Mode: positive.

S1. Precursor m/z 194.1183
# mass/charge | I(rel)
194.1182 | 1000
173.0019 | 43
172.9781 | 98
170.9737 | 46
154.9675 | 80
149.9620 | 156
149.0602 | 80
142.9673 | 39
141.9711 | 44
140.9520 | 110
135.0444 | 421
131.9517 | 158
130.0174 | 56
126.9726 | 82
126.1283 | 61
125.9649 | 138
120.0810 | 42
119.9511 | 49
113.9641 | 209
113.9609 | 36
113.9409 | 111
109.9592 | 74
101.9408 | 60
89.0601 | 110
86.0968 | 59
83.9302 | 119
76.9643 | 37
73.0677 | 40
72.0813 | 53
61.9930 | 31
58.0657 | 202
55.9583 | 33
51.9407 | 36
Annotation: Ion formula C11H16NO2+; adduct and structure open. This scan alone may not settle the call. Eluted at 211 s.

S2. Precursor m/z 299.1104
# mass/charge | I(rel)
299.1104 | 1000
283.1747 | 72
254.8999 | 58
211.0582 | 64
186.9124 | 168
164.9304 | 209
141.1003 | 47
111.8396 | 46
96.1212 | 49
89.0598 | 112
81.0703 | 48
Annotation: Ion formula C12H20NaO7+; adduct and structure open. This scan alone may not settle the call. Eluted at 216 s.

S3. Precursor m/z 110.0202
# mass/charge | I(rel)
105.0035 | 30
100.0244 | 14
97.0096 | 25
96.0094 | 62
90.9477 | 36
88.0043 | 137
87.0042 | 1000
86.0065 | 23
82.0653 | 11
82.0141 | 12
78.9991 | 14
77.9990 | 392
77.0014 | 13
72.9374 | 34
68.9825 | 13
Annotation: Probably not a sample metabolite as such: magnesium adduct ion, MgC2H4N3O+. This scan alone may not settle the call. Eluted at 213 s.

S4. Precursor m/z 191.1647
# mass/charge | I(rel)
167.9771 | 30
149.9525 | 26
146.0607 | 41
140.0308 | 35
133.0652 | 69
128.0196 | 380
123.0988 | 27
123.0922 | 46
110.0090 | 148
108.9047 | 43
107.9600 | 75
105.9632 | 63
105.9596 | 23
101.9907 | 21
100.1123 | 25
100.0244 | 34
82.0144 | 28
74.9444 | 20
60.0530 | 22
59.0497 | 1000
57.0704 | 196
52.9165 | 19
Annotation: Ion C10H23O3+, likely [M+H]+ of C10H22O3; structure open. Class: Organooxygen compounds. Eluted at 218 s.
Peak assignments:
- 57.0704 = C4H9+
- 59.0497 = C3H7O+
Structure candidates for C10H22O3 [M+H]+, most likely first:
- 1-(1-butoxypropan-2-yloxy)propan-2-ol, CCCCOCC(C)OCC(C)O, p=0.27
- 2-(2-butoxypropoxy)propan-1-ol, CCCCOC(C)COC(C)CO, p=0.05
- 3-(3-butoxypropoxy)propan-1-ol, CCCCOCCCOCCCO (in silico), p=0.03
- 1-(2-butoxypropoxy)propan-2-ol, CCCCOC(C)COCC(C)O, p=0.03
- something else, p=0.62

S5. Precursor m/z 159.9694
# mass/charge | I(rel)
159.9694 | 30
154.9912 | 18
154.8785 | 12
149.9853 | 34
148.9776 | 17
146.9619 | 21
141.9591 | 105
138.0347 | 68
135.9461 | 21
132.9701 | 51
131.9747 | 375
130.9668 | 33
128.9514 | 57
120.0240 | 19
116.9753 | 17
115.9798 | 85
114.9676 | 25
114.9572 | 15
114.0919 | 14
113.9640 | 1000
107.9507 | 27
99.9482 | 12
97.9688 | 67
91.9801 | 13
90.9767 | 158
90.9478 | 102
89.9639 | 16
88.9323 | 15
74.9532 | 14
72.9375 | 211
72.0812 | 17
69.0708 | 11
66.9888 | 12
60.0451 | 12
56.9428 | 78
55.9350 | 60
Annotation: Reads as inorganic or metal-containing ion. Eluted at 210 s.

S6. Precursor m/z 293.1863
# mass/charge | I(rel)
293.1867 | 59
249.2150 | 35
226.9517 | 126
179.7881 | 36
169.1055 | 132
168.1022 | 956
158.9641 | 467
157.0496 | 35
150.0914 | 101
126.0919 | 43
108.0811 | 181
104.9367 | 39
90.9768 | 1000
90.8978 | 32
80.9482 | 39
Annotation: Ion formula C16H25N2O3+; adduct and structure open. This scan alone may not settle the call. Some main peaks are unassigned, so the spectrum may be mixed. Eluted at 213 s.

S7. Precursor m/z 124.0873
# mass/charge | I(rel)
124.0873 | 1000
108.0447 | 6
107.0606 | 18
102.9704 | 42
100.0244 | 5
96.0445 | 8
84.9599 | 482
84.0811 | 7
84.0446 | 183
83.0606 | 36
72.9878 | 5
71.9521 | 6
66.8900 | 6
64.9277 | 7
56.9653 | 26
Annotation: Ion formula probably C6H10N3+. This spectrum alone may not be enough to confirm it. Eluted at 208 s.

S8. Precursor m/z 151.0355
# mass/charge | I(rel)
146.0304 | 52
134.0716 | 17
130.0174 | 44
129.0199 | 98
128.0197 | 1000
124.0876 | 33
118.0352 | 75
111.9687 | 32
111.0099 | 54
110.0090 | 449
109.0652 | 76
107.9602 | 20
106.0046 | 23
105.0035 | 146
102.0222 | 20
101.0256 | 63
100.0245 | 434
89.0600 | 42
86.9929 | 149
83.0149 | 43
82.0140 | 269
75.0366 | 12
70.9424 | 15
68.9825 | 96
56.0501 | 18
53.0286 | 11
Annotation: Probably not a sample metabolite as such: magnesium adduct ion, MgC5H7N2O2+. Eluted at 210 s.

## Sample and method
MS platform: Q Exactive
Study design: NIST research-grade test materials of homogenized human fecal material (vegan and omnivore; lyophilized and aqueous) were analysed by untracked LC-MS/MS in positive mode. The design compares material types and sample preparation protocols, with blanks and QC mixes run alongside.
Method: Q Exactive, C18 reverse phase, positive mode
Run type: blank
Study: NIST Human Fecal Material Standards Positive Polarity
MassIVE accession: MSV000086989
